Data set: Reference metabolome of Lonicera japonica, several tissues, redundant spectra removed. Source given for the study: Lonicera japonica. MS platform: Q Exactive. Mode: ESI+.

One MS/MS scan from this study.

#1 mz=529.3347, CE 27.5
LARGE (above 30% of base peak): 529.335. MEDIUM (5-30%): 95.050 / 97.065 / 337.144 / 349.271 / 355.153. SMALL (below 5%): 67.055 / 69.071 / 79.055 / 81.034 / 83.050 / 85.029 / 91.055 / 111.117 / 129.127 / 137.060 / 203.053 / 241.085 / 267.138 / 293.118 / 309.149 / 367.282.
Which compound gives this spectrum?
Precursor loses C6H12O6 to 349.271. By mass alone: 129.127 C8H17O+, 111.117 C8H15+, 97.065 C6H9O+, 95.050 C6H7O+, 91.055 C7H7+, 85.029 C4H5O2+, 83.050 C5H7O+, 81.034 C5H5O+.
